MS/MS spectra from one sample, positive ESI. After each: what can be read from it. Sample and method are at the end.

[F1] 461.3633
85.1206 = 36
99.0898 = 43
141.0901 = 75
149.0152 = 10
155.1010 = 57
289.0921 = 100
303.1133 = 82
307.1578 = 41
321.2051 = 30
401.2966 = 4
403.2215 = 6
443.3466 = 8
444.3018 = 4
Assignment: Ion formula probably C29H49O4+. Another ion of the same compound would help confirm this. Much of the strong signal is not assigned to this ion. Observed at 29.3 min.

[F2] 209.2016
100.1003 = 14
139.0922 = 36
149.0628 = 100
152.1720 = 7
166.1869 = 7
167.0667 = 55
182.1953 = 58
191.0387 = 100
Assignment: Ion formula probably C13H25N2+. A better scan would help confirm this. Much of the strong signal is not assigned to this ion. Observed at 29.4 min.

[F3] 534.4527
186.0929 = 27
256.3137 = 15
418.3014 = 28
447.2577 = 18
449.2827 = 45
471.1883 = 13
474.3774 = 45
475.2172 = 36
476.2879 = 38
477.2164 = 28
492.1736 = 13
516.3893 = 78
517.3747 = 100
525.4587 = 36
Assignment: Ion formula probably C33H60NO4+. A better scan would help confirm this. Much of the strong signal is not assigned to this ion. Observed at 29.5 min.

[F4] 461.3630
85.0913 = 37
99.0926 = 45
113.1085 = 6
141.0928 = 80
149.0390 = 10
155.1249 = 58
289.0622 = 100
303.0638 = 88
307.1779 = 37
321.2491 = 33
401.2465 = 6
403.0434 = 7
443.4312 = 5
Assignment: Ion formula probably C29H49O4+. Another ion of the same compound would help confirm this. Much of the strong signal is not assigned to this ion. Observed at 29.7 min.

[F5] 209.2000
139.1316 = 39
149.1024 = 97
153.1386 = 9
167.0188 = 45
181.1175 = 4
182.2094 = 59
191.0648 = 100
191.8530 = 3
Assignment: Ion formula probably C13H25N2+. A better scan would help confirm this. Much of the strong signal is not assigned to this ion. Observed at 29.8 min.

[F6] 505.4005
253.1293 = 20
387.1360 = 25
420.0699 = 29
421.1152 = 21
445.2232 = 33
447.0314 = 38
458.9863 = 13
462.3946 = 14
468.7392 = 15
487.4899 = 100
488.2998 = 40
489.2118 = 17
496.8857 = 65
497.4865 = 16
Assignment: Ion formula probably C30H53N2O4+. A better scan would help confirm this. Much of the strong signal is not assigned to this ion. Observed at 30.0 min.

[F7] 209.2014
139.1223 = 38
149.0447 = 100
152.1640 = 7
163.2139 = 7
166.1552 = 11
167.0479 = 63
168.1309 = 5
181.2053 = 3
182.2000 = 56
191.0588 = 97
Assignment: Ion formula C13H25N2+; adduct and structure open. A better scan would help confirm this. Much of the strong signal is not assigned to this ion. Observed at 30.0 min.

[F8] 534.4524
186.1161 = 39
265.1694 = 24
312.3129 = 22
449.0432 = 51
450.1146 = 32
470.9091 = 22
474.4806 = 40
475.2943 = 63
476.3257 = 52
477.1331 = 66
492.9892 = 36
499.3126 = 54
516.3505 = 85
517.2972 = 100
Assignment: Ion formula probably C33H60NO4+. A better scan would help confirm this. Much of the strong signal is not assigned to this ion. Observed at 30.1 min.

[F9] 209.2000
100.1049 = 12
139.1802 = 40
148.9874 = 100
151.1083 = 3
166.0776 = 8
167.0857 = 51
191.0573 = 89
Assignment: Likely siloxane background ion. A better scan would help confirm this. Observed at 30.2 min.

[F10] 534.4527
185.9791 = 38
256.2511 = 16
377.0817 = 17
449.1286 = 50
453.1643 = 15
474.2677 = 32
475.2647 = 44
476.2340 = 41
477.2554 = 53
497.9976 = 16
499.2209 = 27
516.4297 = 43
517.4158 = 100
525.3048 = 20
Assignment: Ion formula probably C33H60NO4+. A better scan would help confirm this. Observed at 30.3 min.

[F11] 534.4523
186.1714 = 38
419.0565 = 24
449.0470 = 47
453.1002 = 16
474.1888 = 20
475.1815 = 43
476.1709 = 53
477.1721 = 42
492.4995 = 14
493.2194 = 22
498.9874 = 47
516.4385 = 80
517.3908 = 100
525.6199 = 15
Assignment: Ion formula probably C33H60NO4+. A better scan would help confirm this. Observed at 30.4 min.

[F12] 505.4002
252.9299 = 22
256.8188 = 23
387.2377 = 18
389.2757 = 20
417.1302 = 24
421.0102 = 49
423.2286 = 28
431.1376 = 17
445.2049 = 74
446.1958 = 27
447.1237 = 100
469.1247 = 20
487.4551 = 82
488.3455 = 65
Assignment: Ion formula probably C30H53N2O4+. A better scan would help confirm this. Observed at 30.5 min.

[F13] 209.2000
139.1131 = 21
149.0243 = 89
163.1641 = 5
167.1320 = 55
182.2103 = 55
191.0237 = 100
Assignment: Likely siloxane background ion. A better scan would help confirm this. Observed at 30.6 min.

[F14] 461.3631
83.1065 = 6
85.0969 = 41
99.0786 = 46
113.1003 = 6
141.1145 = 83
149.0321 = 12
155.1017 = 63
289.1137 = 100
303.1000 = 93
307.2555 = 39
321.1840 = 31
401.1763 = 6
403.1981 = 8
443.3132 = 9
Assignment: Ion formula probably C29H49O4+. Another ion of the same compound would help confirm this. Much of the strong signal is not assigned to this ion. Observed at 30.6 min.

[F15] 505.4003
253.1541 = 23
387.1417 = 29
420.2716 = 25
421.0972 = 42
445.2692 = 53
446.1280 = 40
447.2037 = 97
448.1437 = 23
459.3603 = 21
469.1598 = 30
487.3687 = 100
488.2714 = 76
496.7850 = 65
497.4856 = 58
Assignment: Ion formula probably C30H53N2O4+. A better scan would help confirm this. Much of the strong signal is not assigned to this ion. Observed at 30.7 min.

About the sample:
Sample origin: Homo sapiens
Mass spectrometer: LTQ Velos ETD
This injection: material: cerebrospinal fluid; method: LC-MS/MS lipidomics, positive mode; clinical group: reference population, no known metabolic disease
Data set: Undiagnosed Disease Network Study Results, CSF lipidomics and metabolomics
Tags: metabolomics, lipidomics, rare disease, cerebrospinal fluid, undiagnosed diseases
